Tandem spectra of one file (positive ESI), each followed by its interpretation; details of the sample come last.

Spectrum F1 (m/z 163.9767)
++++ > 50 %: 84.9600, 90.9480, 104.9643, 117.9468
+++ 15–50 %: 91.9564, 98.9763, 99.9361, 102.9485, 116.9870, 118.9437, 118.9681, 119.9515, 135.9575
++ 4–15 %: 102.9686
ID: Likely inorganic or metal-containing ion. Observed at 665 s.

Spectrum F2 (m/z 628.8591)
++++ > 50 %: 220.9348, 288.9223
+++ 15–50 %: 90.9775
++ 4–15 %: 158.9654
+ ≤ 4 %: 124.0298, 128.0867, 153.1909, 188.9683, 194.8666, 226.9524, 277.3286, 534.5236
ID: Likely inorganic or metal-containing ion. Observed at 659 s.

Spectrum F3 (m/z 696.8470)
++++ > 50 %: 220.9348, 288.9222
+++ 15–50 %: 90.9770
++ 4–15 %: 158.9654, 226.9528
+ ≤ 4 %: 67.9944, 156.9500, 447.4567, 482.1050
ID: Likely inorganic or metal-containing ion. Observed at 657 s.

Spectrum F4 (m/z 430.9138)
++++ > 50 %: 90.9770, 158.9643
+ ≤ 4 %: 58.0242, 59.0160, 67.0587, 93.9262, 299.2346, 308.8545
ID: Likely inorganic or metal-containing ion. Observed at 675 s.

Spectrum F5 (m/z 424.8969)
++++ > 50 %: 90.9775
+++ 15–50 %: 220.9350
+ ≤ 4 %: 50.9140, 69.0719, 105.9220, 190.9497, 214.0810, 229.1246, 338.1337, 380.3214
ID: Likely inorganic or metal-containing ion. A better scan would help confirm this. Observed at 650 s.

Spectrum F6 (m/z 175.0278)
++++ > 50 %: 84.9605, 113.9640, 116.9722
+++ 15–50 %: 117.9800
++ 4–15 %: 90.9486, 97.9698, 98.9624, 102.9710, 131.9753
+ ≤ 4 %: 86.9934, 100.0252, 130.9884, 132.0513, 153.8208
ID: Likely inorganic or metal-containing ion. Observed at 648 s.

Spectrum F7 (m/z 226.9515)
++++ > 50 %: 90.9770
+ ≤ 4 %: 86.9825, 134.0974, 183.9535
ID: Likely inorganic or metal-containing ion. Observed at 667 s.

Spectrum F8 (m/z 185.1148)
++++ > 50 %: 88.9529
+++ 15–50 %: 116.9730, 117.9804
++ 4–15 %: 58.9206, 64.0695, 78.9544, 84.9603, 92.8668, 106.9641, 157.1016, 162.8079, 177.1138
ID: Likely inorganic or metal-containing ion. Observed at 666 s.

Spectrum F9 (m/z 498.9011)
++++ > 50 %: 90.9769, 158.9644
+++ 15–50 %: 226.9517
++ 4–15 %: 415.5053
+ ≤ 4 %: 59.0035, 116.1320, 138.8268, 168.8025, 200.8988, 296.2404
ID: Probably not a sample metabolite as such: salt cluster ion, C7H3O10F6Na6+. Observed at 638 s.

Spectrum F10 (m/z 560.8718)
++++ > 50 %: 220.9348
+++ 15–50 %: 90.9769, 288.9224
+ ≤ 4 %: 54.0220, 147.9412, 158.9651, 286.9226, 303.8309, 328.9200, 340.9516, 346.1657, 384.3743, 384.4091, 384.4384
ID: Likely inorganic or metal-containing ion. Observed at 636 s.

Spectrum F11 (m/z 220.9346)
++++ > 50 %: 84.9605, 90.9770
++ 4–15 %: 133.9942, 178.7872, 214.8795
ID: Likely inorganic or metal-containing ion. Observed at 662 s.

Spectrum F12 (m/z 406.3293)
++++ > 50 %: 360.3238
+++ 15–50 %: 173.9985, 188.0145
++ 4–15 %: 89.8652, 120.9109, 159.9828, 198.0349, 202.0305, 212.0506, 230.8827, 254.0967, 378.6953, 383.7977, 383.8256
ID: Tentative composition C23H45NNaO3+. A better scan would help confirm this. Observed at 652 s.
Candidates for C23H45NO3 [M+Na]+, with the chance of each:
  Serinolamide A, CCCCCCCCCCCCCC=CCCC(=O)N(C)C(CO)COC (21%)
  11-(dodecanoylamino)undecanoic acid, CCCCCCCCCCCC(=O)NCCCCCCCCCCC(=O)O (3%)
  something else (76%)
Assigned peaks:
  360.3238 C22H43NNaO+ (loss of CH2O2)

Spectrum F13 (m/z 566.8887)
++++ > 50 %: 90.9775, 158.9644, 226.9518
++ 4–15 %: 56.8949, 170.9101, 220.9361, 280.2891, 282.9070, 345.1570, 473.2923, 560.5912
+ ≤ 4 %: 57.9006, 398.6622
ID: Likely inorganic or metal-containing ion. Observed at 671 s.

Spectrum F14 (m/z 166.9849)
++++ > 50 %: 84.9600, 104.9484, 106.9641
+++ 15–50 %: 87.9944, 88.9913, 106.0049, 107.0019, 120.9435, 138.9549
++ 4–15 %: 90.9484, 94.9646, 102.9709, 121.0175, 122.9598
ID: Likely inorganic or metal-containing ion. Observed at 676 s.

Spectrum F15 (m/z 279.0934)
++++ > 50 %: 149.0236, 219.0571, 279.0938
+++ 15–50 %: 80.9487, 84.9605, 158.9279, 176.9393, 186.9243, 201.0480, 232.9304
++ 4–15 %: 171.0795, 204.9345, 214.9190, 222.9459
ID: The ion is C18H16OP+. Much of the strong signal is not assigned to this ion. Observed at 656 s.

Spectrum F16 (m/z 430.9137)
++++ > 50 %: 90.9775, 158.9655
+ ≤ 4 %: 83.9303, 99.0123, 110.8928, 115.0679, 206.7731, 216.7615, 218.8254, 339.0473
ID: Likely inorganic or metal-containing ion. Observed at 646 s.

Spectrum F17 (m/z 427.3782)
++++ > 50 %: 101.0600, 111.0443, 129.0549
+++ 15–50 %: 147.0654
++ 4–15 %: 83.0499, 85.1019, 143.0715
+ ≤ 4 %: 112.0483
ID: C26H51O4+; most likely C26H50O4 as [M+H]+. No structure assigned. Class: Fatty Acyls. Observed at 649 s.
Candidates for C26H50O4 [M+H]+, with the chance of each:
  bis(8-methylnonyl) hexanedioate, CC(C)CCCCCCCOC(=O)CCCCC(=O)OCCCCCCCC(C)C (21%)
  didecyl hexanedioate, CCCCCCCCCCOC(=O)CCCCC(=O)OCCCCCCCCCC (8%)
  bis(5-methyl-2-propan-2-ylhexyl) hexanedioate, CC(C)CCC(COC(=O)CCCCC(=O)OCC(CCC(C)C)C(C)C)C(C)C (3%)
  something else (68%)
Assigned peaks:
  147.0654 C6H11O4+
  129.0549 C6H9O3+
  111.0443 C6H7O2+
  101.0600 C5H9O2+
  85.1019 C6H13+
  83.0499 C5H7O+

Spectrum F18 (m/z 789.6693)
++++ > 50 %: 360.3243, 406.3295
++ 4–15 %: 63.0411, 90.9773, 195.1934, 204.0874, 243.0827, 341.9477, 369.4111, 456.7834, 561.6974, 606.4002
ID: C46H90N2NaO6+; most likely C23H45NO3 as [2M+Na]+. No structure assigned. Another ion of the same compound would help confirm this. Observed at 648 s.
Assigned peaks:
  406.3295 C23H45NNaO3+
  360.3243 C22H43NNaO+
  204.0874 C8H14NO5+

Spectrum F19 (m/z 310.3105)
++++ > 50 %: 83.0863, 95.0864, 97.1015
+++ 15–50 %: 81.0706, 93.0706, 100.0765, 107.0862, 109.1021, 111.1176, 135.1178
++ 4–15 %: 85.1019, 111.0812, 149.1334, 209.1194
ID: Probably FA 20:1 amide, C20H39NO, as [M+H]+. Observed at 672 s.
Assigned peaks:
  149.1334 C11H17+
  135.1178 C10H15+
  111.1176 C8H15+
  111.0812 C7H11O+
  109.1021 C8H13+
  107.0862 C8H11+
  100.0765 C5H10NO+
  97.1015 C7H13+
  95.0864 C7H11+
  93.0706 C7H9+
  85.1019 C6H13+
  83.0863 C6H11+
  81.0706 C6H9+

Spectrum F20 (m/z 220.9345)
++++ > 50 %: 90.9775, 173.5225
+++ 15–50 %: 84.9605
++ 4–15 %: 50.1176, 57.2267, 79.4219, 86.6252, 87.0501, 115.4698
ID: Likely inorganic or metal-containing ion. A better scan would help confirm this. Observed at 674 s.

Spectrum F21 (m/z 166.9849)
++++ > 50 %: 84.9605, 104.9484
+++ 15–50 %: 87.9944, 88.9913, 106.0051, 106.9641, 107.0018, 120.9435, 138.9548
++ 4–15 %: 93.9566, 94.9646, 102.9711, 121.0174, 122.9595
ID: Likely inorganic or metal-containing ion. Observed at 651 s.

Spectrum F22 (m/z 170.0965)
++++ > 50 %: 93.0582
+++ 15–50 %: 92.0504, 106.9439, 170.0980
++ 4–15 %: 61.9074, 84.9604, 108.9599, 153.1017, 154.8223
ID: The ion is C12H12N+. A better scan would help confirm this. Observed at 654 s.
Assigned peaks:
  170.0980 precursor
  93.0582 C6H7N+•
  92.0504 C6H6N+ (loss of C6H6)

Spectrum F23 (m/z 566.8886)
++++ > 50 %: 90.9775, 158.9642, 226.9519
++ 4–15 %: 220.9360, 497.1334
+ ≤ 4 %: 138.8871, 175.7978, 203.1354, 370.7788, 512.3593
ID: Likely inorganic or metal-containing ion. Observed at 643 s.

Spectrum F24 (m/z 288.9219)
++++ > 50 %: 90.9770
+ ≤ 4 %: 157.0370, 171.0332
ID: Likely inorganic or metal-containing ion. Observed at 636 s.

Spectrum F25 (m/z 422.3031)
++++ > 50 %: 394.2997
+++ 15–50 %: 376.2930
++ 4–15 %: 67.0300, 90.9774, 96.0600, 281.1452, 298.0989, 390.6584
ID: The ion is C23H45KNO3+. Another ion of the same compound would help confirm this. Much of the strong signal is not assigned to this ion. Observed at 649 s.

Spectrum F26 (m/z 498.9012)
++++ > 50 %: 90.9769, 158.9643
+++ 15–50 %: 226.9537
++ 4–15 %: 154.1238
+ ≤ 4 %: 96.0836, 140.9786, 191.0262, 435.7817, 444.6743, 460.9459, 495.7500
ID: Probably not a sample metabolite as such: salt cluster ion, C7H3O10F6Na6+. Observed at 669 s.

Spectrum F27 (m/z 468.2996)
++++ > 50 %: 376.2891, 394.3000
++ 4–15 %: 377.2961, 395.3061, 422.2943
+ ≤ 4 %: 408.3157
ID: Neutral losses: CH2O2 to 422.2943, C2H2O3 to 394.3000. Tentative formulas, best first: C22H46NO7S+, score 0.18. Observed at 644 s.

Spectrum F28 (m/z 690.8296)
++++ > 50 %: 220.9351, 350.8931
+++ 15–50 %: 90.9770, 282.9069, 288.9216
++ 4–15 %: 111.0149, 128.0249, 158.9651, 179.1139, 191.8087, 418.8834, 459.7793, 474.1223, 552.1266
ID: Likely inorganic or metal-containing ion. Observed at 680 s.

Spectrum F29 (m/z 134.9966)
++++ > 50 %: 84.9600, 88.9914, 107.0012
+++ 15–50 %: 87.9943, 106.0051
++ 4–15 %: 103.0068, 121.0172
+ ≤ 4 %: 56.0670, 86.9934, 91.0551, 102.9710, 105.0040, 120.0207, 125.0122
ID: Probably not a sample metabolite as such: calcium adduct ion, CaC2H7O4+. Observed at 662 s.

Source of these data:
Instrument: Thermo Fusion
Sample: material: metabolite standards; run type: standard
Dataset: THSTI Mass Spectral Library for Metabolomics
